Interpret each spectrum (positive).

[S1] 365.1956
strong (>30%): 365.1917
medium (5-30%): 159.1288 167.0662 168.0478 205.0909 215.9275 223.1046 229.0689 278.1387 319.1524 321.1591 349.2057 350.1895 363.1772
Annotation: Ion formula probably C18H30NaO6+. A better scan would help confirm this. Eluted at 177 s.

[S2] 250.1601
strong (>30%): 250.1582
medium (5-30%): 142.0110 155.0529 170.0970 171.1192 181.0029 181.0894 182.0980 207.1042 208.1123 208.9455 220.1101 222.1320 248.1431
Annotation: Ion formula probably C18H20N+. Eluted at 178 s.

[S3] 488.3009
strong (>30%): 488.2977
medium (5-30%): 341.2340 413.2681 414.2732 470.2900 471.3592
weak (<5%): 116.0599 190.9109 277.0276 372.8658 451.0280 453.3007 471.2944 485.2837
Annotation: Ion formula probably C26H43NNaO6+. A better scan would help confirm this. Eluted at 182 s.

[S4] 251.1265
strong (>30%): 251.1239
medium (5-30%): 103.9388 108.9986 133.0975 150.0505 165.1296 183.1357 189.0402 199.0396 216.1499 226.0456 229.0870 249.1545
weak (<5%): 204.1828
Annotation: Ion formula probably C12H20NaO4+. A better scan would help confirm this. Eluted at 184 s.

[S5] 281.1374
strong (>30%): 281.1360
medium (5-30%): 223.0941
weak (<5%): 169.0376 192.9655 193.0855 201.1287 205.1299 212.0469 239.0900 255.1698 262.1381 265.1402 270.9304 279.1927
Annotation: Ion formula probably C15H21O5+. A better scan would help confirm this. Eluted at 185 s.

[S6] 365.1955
strong (>30%): 207.0986 [C10H16NaO3+ loss of C8H14O3] 365.1926 [C18H30NaO6+ precursor]
medium (5-30%): 205.0815 [C10H14NaO3+ loss of C8H16O3] 208.1016 261.1447 [C14H22NaO3+ loss of C4H8O3] 262.1513 301.1403 319.1499 [C16H24NaO5+ loss of C2H6O] 320.1546 331.1858
weak (<5%): 205.1143 209.1109 317.1375 337.1587 [C16H26NaO6+ loss of C2H4]
Annotation: C18H30NaO6+; most likely C18H30O6 as [M+Na]+. No structure assigned. A better scan would help confirm this. Eluted at 199 s.

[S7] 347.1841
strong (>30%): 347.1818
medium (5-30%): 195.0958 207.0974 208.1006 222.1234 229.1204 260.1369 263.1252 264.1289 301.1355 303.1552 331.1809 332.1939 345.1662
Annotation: Ion formula probably C20H27O5+. A better scan would help confirm this. Eluted at 205 s.

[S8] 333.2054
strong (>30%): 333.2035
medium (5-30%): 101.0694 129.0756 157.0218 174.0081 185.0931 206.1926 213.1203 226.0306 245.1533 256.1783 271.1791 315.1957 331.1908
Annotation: Ion formula probably C20H29O4+. A better scan would help confirm this. Eluted at 219 s.

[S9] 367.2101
strong (>30%): 207.0999 [C10H16NaO3+ loss of C8H16O3] 367.2069
medium (5-30%): 152.0827 205.0854 [C10H14NaO3+ loss of C8H18O3] 205.1195 [C11H18NaO2+ loss of C7H14O4] 208.1040 221.1142 [C11H18NaO3+ loss of C7H14O3] 245.1535 253.0726 319.1429 333.2007 334.2125 349.2002 [C18H30NaO5+ loss of H2O] 365.2002
Annotation: A weak lead: FA 18:2;O4, C18H32O6, [M+Na]+. A better scan would help confirm this. Eluted at 222 s.

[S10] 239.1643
strong (>30%): 179.1418 [C12H19O+ loss of C2H4O2]
medium (5-30%): 95.0451 105.0699 [C8H9+ loss of C6H14O3] 107.0911 111.0444 [C6H7O2+ loss of C8H16O] 112.0913 133.9207 137.0584 [C8H9O2+ loss of C6H14O] 162.0544 163.0999 169.0062 185.1120 197.0312 239.1622 [C14H23O3+ precursor]
Annotation: Ion formula probably C14H23O3+. Eluted at 228 s.

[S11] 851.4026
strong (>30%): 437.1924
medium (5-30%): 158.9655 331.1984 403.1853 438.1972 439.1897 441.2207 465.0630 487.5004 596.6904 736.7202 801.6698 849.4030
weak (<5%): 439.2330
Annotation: Ion formula probably C48H60NaO12+. A better scan would help confirm this. Eluted at 233 s.

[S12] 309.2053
strong (>30%): 149.0918 [C8H14NaO+ loss of C8H16O3] 235.1305 [C12H20NaO3+ loss of C4H10O] 309.2020 [C16H30NaO4+ precursor]
medium (5-30%): 121.0627 [C6H10NaO+ loss of C10H20O3] 165.0519 [C7H10NaO3+ loss of C9H20O] 165.0882 [C8H14NaO2+ loss of C8H16O2] 166.0925 194.1270 195.0980 [C9H16NaO3+ loss of C7H14O] 207.1004 [C10H16NaO3+ loss of C6H14O] 223.1271 236.1313 291.1894 307.2258
Annotation: C16H30NaO4+; most likely C16H30O4 as [M+Na]+. No structure assigned. Eluted at 297 s.

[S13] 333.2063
strong (>30%): 207.0992 246.1594 333.2033 [C18H30NaO4+ precursor]
medium (5-30%): 205.1188 [C11H18NaO2+ loss of C7H12O2] 206.1266 247.1620 278.1478 287.1608 [C16H24NaO3+ loss of C2H6O]
weak (<5%): 173.0918 195.0989 208.1002 245.1495 [C14H22NaO2+ loss of C4H8O2] 263.1600 315.1932
Annotation: Ion formula probably C18H30NaO4+. Eluted at 302 s.
Chance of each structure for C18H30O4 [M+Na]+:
CCC(C)C(=O)CC=CCC1CC1CC(O)C(CC)C(=O)O 0.06
ketomycolic acid type-3 (XIII'), CCC(C)C(=O)CC1CC1CC=CCC(O)C(CC)C(=O)O 0.05
something else 0.89

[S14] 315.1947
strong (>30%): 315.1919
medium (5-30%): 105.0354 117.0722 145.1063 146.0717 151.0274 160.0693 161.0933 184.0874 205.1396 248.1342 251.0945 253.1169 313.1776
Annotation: Ion formula probably C18H28NaO3+. Another ion of the same compound would help confirm this. Eluted at 305 s.

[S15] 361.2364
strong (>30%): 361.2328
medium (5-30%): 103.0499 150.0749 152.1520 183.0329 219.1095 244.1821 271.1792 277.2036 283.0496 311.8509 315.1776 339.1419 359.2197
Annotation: Ion formula probably C20H34NaO4+. A better scan would help confirm this. Eluted at 321 s.

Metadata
Organism or sample type: Cyanobacteria
Mass spectrometer: maXis
Preparation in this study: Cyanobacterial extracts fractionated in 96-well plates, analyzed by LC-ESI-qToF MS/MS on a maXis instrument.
Method: LC-ESI-qToF MS/MS, maXis
Project: Cyanobacteria
Repository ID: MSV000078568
